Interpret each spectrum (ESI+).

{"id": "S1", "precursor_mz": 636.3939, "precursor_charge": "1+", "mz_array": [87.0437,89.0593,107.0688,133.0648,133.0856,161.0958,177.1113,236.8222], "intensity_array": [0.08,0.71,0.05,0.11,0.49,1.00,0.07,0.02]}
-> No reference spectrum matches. Candidate ion formulas, none certain: C31H58NO12+, score 0.70. By mass alone: 133.0856 C6H13O3+, 89.0593 C4H9O2+, 87.0437 C4H7O2+. Elutes at 12.2 min.

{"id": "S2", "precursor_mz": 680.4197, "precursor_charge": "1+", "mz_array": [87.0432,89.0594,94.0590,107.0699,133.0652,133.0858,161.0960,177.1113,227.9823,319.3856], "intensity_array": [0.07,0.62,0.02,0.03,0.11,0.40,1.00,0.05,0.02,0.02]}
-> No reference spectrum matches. No formula scored well. By mass alone: 133.0858 C6H13O3+, 89.0594 C4H9O2+, 87.0432 C4H7O2+. Elutes at 12.3 min.

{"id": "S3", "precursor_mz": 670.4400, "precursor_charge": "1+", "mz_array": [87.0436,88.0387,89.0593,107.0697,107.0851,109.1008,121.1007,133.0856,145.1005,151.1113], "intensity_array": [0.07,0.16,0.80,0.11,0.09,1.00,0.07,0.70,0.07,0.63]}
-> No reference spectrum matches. No formula scored well. By mass alone: 151.1113 C10H15O+, 133.0856 C6H13O3+, 109.1008 C8H13+, 89.0593 C4H9O2+, 88.0387 C3H6NO2+. Elutes at 12.4 min.

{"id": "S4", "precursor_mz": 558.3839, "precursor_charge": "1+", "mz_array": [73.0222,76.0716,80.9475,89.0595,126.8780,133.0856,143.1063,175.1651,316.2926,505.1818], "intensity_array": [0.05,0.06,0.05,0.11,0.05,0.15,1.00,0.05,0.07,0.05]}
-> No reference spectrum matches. Candidate ion formulas, none certain: C26H56NO11+, score 0.24. By mass alone: 143.1063 C8H15O2+, 133.0856 C6H13O3+, 89.0595 C4H9O2+. Elutes at 12.7 min.

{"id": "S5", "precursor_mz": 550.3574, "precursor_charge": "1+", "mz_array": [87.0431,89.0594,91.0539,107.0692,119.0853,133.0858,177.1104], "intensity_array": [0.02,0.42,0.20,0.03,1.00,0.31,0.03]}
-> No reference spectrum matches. No formula scored well. By mass alone: 133.0858 C6H13O3+, 119.0853 C9H11+, 91.0539 C7H7+, 89.0594 C4H9O2+. Elutes at 12.9 min.

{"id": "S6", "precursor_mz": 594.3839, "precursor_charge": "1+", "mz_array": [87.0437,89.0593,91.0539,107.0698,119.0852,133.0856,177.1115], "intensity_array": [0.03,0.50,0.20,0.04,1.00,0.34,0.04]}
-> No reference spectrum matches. Candidate ion formulas, none certain: C29H56NO11+, score 0.59. By mass alone: 133.0856 C6H13O3+, 119.0852 C9H11+, 91.0539 C7H7+, 89.0593 C4H9O2+. Elutes at 13.1 min.

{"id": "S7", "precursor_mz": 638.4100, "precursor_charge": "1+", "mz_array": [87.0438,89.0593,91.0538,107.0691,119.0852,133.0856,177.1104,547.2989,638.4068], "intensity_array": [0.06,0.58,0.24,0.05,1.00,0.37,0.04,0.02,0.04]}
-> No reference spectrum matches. No formula scored well. By mass alone: 133.0856 C6H13O3+, 119.0852 C9H11+, 91.0538 C7H7+, 89.0593 C4H9O2+, 87.0438 C4H7O2+. Elutes at 13.3 min.

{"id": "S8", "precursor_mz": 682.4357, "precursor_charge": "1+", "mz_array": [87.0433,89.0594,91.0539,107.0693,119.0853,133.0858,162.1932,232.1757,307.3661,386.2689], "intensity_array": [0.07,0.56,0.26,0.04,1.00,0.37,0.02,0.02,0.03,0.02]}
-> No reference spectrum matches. No formula scored well. By mass alone: 133.0858 C6H13O3+, 119.0853 C9H11+, 91.0539 C7H7+, 89.0594 C4H9O2+, 87.0433 C4H7O2+. Elutes at 13.4 min.

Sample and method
Source given for the study: environmental samples
MS platform: Q Exactive
Preparation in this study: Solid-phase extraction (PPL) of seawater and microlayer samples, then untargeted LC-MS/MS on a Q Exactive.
Run details: setting: seaspray mesocosm; extract: solid-phase extraction (PPL); material: sea surface microlayer
Title: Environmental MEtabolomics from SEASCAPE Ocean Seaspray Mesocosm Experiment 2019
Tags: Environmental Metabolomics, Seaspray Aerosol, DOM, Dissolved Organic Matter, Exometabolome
